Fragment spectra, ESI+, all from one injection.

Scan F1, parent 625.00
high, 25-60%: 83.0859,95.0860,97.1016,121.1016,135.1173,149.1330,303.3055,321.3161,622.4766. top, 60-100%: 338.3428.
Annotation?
Reads as siloxane background ion. This scan alone may not settle the call. Retention time: 761 s.

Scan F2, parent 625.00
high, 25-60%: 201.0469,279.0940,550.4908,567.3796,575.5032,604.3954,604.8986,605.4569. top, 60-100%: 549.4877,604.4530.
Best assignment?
Reads as siloxane background ion. This scan alone may not settle the call. Retention time: 764 s.

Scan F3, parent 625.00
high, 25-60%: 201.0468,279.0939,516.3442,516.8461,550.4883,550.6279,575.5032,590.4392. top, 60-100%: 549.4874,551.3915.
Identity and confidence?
Reads as siloxane background ion. This scan alone may not settle the call. Retention time: 753 s.

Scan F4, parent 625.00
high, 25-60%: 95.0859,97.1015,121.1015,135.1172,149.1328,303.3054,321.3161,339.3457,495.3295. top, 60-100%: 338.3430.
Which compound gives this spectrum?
Reads as siloxane background ion. This scan alone may not settle the call. Retention time: 761 s.

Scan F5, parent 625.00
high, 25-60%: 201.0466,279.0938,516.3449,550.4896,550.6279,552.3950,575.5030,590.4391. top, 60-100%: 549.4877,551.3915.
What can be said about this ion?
Reads as siloxane background ion. This scan alone may not settle the call. Retention time: 754 s.

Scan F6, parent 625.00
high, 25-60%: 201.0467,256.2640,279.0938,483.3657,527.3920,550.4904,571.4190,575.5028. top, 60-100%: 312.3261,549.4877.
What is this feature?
Reads as siloxane background ion. This scan alone may not settle the call. Retention time: 755 s.

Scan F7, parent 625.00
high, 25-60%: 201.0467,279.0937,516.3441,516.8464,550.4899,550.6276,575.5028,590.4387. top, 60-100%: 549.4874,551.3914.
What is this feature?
Reads as siloxane background ion. This scan alone may not settle the call. Retention time: 753 s.

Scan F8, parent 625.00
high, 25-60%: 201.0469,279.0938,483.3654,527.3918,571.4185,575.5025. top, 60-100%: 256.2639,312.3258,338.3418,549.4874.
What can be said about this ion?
Reads as siloxane background ion. This scan alone may not settle the call. Retention time: 756 s.

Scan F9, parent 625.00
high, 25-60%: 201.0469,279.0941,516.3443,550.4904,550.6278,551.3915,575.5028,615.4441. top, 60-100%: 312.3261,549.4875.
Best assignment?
Reads as siloxane background ion. This scan alone may not settle the call. Retention time: 754 s.

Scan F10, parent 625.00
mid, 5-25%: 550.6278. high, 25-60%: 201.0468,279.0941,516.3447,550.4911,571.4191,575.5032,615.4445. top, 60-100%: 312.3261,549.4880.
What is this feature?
Reads as siloxane background ion. This scan alone may not settle the call. Retention time: 755 s.

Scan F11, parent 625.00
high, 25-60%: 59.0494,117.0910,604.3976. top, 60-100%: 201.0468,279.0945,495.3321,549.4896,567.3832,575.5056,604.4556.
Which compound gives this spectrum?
Reads as siloxane background ion. This scan alone may not settle the call. Retention time: 763 s.

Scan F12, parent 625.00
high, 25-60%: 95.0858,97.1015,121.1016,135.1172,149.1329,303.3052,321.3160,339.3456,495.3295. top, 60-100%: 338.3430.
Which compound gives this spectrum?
Reads as siloxane background ion. This scan alone may not settle the call. Retention time: 762 s.

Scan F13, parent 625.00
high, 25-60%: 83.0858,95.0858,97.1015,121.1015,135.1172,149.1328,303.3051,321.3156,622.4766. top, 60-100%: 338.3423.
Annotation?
Reads as siloxane background ion. This scan alone may not settle the call. Retention time: 761 s.

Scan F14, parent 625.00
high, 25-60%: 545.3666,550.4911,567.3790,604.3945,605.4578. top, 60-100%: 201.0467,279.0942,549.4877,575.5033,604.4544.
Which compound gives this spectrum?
Reads as siloxane background ion. This scan alone may not settle the call. Retention time: 764 s.

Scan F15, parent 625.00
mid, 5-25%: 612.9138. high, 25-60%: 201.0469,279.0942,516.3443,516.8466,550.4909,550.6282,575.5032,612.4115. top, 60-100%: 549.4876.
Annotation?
Reads as siloxane background ion. This scan alone may not settle the call. Retention time: 752 s.

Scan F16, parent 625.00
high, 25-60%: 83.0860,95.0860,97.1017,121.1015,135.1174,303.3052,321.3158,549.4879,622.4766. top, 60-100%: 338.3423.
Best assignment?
Reads as siloxane background ion. This scan alone may not settle the call. Retention time: 760 s.

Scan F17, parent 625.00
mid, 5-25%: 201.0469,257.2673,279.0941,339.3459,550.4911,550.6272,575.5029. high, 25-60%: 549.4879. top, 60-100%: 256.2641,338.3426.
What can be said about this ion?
Reads as siloxane background ion. This scan alone may not settle the call. Retention time: 757 s.

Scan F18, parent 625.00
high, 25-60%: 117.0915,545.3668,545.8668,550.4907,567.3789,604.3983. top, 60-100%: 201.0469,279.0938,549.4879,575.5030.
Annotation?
Reads as siloxane background ion. This scan alone may not settle the call. Retention time: 765 s.

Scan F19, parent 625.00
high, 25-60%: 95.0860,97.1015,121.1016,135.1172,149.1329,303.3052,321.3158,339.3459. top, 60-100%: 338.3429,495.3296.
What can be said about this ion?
Reads as siloxane background ion. This scan alone may not settle the call. Retention time: 762 s.

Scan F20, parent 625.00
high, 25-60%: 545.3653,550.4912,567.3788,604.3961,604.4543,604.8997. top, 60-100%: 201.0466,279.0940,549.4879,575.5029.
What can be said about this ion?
Reads as siloxane background ion. This scan alone may not settle the call. Retention time: 764 s.

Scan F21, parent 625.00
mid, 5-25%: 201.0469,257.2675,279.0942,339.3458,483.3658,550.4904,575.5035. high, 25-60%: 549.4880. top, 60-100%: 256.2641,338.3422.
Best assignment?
Reads as siloxane background ion. This scan alone may not settle the call. Retention time: 757 s.

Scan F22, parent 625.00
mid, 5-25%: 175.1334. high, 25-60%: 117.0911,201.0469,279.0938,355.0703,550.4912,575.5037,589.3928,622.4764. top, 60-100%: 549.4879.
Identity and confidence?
Reads as siloxane background ion. This scan alone may not settle the call. Retention time: 760 s.

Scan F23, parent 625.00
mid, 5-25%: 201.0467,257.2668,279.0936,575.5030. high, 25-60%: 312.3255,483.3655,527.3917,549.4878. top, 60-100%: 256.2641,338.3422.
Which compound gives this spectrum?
Reads as siloxane background ion. This scan alone may not settle the call. Retention time: 756 s.

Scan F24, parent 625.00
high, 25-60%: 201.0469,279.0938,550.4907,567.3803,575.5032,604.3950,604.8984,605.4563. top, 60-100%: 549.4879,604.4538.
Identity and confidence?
Reads as siloxane background ion. This scan alone may not settle the call. Retention time: 763 s.

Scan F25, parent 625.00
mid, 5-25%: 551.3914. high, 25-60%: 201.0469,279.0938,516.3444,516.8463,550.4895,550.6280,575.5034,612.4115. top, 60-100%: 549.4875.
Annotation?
Reads as siloxane background ion. This scan alone may not settle the call. Retention time: 752 s.

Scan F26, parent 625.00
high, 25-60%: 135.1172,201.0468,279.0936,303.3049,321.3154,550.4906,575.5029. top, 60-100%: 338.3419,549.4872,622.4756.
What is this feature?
Reads as siloxane background ion. This scan alone may not settle the call. Retention time: 760 s.

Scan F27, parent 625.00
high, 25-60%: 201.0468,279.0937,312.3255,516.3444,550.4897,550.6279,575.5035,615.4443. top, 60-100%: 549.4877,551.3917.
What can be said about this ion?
Reads as siloxane background ion. This scan alone may not settle the call. Retention time: 754 s.

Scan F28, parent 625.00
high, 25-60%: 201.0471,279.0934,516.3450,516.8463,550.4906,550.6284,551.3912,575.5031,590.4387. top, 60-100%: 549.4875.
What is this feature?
Reads as siloxane background ion. This scan alone may not settle the call. Retention time: 753 s.

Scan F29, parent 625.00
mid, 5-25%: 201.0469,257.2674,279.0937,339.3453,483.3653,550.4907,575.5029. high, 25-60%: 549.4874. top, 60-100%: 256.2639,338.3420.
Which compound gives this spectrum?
Reads as siloxane background ion. This scan alone may not settle the call. Retention time: 756 s.

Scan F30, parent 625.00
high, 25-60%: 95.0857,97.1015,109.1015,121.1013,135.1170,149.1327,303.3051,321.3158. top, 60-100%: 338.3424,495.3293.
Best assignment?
Reads as siloxane background ion. This scan alone may not settle the call. Retention time: 762 s.

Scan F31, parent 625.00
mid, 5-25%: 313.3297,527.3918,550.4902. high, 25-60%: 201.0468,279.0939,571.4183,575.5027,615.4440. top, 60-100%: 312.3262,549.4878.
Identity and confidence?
Reads as siloxane background ion. This scan alone may not settle the call. Retention time: 755 s.

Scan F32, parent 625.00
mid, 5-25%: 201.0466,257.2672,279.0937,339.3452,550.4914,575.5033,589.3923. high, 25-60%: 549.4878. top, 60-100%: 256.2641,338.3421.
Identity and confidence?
Reads as siloxane background ion. This scan alone may not settle the call. Retention time: 758 s.

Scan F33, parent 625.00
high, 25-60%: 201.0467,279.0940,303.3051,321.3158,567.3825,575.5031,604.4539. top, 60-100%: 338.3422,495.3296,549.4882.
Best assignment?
Reads as siloxane background ion. This scan alone may not settle the call. Retention time: 763 s.

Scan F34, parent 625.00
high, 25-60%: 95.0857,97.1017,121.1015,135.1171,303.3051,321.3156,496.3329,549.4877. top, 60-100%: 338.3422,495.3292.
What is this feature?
Reads as siloxane background ion. This scan alone may not settle the call. Retention time: 762 s.

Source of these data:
Source given for the study: cover crops
Method: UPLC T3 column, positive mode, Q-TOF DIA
Setting: hydroponic
Material: root exudate
Study: CoverCrop RootExudates LCMS/MS DIA
